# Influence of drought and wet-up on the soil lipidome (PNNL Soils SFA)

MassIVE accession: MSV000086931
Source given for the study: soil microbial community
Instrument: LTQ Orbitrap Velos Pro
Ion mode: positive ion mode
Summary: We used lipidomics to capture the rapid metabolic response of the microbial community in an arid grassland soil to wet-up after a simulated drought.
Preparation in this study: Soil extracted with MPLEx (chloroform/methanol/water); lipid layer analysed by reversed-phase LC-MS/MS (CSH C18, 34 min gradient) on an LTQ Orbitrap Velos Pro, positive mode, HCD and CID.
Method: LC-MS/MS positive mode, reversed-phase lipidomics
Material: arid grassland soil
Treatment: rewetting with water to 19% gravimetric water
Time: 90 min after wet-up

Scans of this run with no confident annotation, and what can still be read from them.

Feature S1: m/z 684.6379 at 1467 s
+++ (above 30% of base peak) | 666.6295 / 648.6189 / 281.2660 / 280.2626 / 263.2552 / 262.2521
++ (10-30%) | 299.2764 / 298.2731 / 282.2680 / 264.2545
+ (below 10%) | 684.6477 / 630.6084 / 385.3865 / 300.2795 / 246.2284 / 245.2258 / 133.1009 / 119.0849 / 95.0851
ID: Best ion formula, uncertain: C42H84NO5+. What was isolated is the M+2 isotope of that ion.

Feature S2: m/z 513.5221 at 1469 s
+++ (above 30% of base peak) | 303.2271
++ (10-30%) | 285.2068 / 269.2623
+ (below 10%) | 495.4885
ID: Composition C33H69O3+; not identified further. This scan alone may not settle the call. Some main peaks are unassigned, so the spectrum may be mixed.

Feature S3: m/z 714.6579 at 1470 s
+++ (above 30% of base peak) | 696.6481 [C43H86NO5+] / 678.6375 [C43H84NO4+] / 300.2889 [C18H38NO2+] / 282.2785 [C18H36NO+] / 264.2679 [C18H34N+]
++ (10-30%) | 660.6277 [C43H82NO3+] / 296.2939 [C19H38NO+] / 265.2518 [C18H33O+] / 252.2681 [C17H34N+]
+ (below 10%) | 642.6173 [C43H80NO2+] / 378.3721 [C25H48NO+] / 340.2838 [C20H38NO3+] / 318.2996 [C18H40NO3+] / 314.3043 [C19H40NO2+] / 278.2838 [C19H36N+] / 109.1008 [C8H13+] / 97.1007 [C7H13+] / 95.0850 [C7H11+]
ID: A weak lead: Cer 43:0;O5, C43H87NO6, [M+H]+.

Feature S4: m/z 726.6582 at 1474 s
+++ (above 30% of base peak) | 708.6484 [C44H86NO5+] / 690.6381 [C44H84NO4+] / 298.2732 [C18H36NO2+] / 280.2626 [C18H34NO+] / 262.2522 [C18H32N+]
++ (10-30%) | 672.6276 [C44H82NO3+] / 338.2680 [C20H36NO3+] / 263.2364 [C18H31O+] / 250.2525 [C17H32N+] / 245.2258 [C18H29+] / 133.1009 [C10H13+] / 109.1007 [C8H13+] / 95.0850 [C7H11+]
+ (below 10%) | 393.3716 [C26H49O2+] / 392.3875 [C26H50NO+] / 316.2838 [C18H38NO3+] / 278.2467 [C18H32NO+] / 135.1165 [C10H15+] / 123.1165 [C9H15+] / 121.1009 [C9H13+] / 119.0851 [C9H11+] / 97.1006 [C7H13+]
ID: A weak lead: Cer 44:1;O5, C44H87NO6, [M+H]+.

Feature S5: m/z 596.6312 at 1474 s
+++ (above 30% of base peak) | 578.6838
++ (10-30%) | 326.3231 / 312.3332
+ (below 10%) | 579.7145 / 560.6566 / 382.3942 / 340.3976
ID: Likely inorganic or metal-containing ion. This scan alone may not settle the call.

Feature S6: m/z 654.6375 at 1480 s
+++ (above 30% of base peak) | 637.6311 / 636.6278 [C41H82NO3+] / 318.2996 [C18H40NO3+] / 300.2891 [C18H38NO2+] / 282.2786 [C18H36NO+] / 264.2680 [C18H34N+]
++ (10-30%) | 619.6208 / 618.6176 [C41H80NO2+] / 524.5759 [C35H74NO+] / 354.3726 [C23H48NO+] / 301.2927 / 283.2819 / 265.2533
+ (below 10%) | 654.6357 [C41H84NO4+ precursor] / 355.3759 / 319.3030 / 252.2683 [C17H34N+] / 95.0850 [C7H11+]
ID: Likely the lipid Cer 41:0;O3 (C41H83NO4, [M+H]+).

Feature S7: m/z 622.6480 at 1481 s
+++ (above 30% of base peak) | 622.6503 [C41H84NO2+ precursor] / 323.3303 [C22H43O+] / 267.2676 [C18H35O+]
+ (below 10%) | 295.2990 [C20H39O+]
ID: Best ion formula, uncertain: C41H84NO2+.

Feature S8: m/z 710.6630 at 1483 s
+++ (above 30% of base peak) | 692.6533 [C44H86NO4+] / 674.6422 [C44H84NO3+] / 300.2888 [C18H38NO2+] / 282.2784 [C18H36NO+] / 264.2678 [C18H34N+]
++ (10-30%) | 265.2518 [C18H33O+]
+ (below 10%) | 656.6317 [C44H82NO2+] / 452.4083 [C28H54NO3+] / 318.2995 [C18H40NO3+] / 252.2680 [C17H34N+] / 95.0850 [C7H11+]
ID: A weak lead: Cer 44:1;O4, C44H87NO5, [M+H]+.

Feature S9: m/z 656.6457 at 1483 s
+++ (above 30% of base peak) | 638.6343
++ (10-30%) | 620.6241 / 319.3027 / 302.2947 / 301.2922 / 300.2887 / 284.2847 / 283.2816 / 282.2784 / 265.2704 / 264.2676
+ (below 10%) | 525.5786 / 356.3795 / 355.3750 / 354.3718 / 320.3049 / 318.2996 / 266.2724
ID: Neutral losses: H2O to 638.6343, 2 H2O to 620.6241.

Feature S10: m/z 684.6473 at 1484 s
+++ (above 30% of base peak) | 666.6378 [C42H84NO4+] / 648.6275 [C42H82NO3+] / 300.2890 [C18H38NO2+] / 282.2785 [C18H36NO+] / 264.2679 [C18H34N+]
++ (10-30%) | 265.2520 [C18H33O+] / 252.2681 [C17H34N+]
+ (below 10%) | 630.6170 [C42H80NO2+] / 384.3833 [C24H50NO2+] / 318.2994 [C18H40NO3+]
ID: A weak lead: Cer 42:0;O4, C42H85NO5, [M+H]+.

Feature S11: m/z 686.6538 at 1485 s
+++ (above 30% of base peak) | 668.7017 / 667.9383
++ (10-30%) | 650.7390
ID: Likely inorganic or metal-containing ion. This scan alone may not settle the call.

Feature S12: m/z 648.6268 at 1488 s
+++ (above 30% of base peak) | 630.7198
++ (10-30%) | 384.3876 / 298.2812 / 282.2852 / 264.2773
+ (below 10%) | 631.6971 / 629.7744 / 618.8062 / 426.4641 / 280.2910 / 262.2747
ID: Best ion formula, uncertain: C42H82NO3+. This scan alone may not settle the call.

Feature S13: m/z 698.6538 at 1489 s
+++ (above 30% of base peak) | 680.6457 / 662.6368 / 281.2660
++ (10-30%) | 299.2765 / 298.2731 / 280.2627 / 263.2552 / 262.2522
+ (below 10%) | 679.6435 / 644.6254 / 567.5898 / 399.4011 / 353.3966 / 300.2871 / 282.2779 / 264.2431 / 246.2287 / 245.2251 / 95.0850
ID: Best ion formula, uncertain: C43H86NO5+. What was isolated is the M+2 isotope of that ion.

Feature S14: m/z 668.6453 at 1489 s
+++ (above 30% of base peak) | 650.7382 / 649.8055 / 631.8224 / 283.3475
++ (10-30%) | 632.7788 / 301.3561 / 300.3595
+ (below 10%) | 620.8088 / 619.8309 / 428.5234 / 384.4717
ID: Best ion formula, uncertain: C42H84NO4+. What was isolated is the M+2 isotope of that ion.

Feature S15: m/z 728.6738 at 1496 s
+++ (above 30% of base peak) | 710.6640 [C44H88NO5+] / 692.6537 [C44H86NO4+] / 674.6430 [C44H84NO3+] / 328.3201 [C20H42NO2+] / 310.3097 [C20H40NO+] / 300.2889 [C18H38NO2+] / 292.2992 [C20H38N+] / 282.2784 [C18H36NO+] / 264.2678 [C18H34N+]
++ (10-30%) | 293.2831 [C20H37O+] / 280.2990 [C19H38N+] / 265.2519 [C18H33O+] / 252.2682 [C17H34N+] / 95.0850 [C7H11+]
+ (below 10%) | 662.6430 [C43H84NO3+] / 656.6316 [C44H82NO2+] / 368.3149 [C22H42NO3+] / 318.3001 [C18H40NO3+] / 123.1164 [C9H15+] / 121.1007 [C9H13+] / 109.1008 [C8H13+] / 97.1006 [C7H13+]
ID: A weak lead: Cer 44:0;O5, C44H89NO6, [M+H]+.

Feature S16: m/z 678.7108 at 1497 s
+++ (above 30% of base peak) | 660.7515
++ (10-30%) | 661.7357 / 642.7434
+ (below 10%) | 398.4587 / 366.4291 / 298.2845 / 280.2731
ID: Likely inorganic or metal-containing ion. This scan alone may not settle the call.

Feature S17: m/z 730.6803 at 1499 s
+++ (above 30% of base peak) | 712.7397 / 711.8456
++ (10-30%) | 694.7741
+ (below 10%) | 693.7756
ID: Best ion formula, uncertain: C44H90NO6+. What was isolated is the M+2 isotope of that ion.

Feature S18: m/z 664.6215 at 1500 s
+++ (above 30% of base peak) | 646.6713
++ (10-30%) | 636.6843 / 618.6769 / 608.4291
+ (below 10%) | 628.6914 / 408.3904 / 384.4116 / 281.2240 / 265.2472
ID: Composition C42H82NO4+; not identified further. This scan alone may not settle the call. Some main peaks are unassigned, so the spectrum may be mixed.

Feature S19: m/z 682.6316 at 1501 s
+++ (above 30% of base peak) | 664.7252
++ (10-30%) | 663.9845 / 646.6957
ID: Composition C42H84NO5+; not identified further. This scan alone may not settle the call.

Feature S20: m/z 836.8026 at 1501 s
+++ (above 30% of base peak) | 818.7947 [C53H104NO4+] / 800.7844 [C53H102NO3+] / 284.2942 [C18H38NO+] / 266.2836 [C18H36N+] / 262.2522 [C18H32N+]
++ (10-30%) | 782.7731 [C53H100NO2+] / 506.5284 [C34H68NO+] / 312.3254 [C20H42NO+] / 302.3046 [C18H40NO2+]
+ (below 10%) | 656.6277 / 569.4539 / 280.2622 [C18H34NO+] / 254.2841 [C17H36N+] / 135.1164 [C10H15+] / 123.1165 [C9H15+] / 121.1007 [C9H13+] / 109.1008 [C8H13+] / 97.1008 [C7H13+] / 95.0849 [C7H11+]
ID: Likely the lipid Cer 53:1;O4 (C53H105NO5, [M+H]+).

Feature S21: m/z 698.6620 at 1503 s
+++ (above 30% of base peak) | 680.6547 [C43H86NO4+] / 662.6432 [C43H84NO3+] / 314.3048 [C19H40NO2+] / 296.2939 [C19H38NO+] / 282.2787 [C18H36NO+] / 278.2838 [C19H36N+]
++ (10-30%) | 380.3875 [C25H50NO+] / 312.2971 / 311.2937 [C20H39O2+] / 300.2891 [C18H38NO2+] / 279.2675 [C19H35O+] / 264.2682 [C18H34N+]
+ (below 10%) | 644.6339 [C43H82NO2+] / 525.5421 / 398.3989 [C25H52NO2+] / 310.3101 [C20H40NO+] / 281.2660 / 280.2628 [C18H34NO+] / 266.2840 [C18H36N+] / 265.2522 [C18H33O+] / 263.2549 / 262.2527 [C18H32N+]
ID: A weak lead: Cer 43:0;O4, C43H87NO5, [M+H]+.

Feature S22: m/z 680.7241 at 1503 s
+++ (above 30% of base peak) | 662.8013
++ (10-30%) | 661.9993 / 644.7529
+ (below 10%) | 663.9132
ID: Likely inorganic or metal-containing ion.
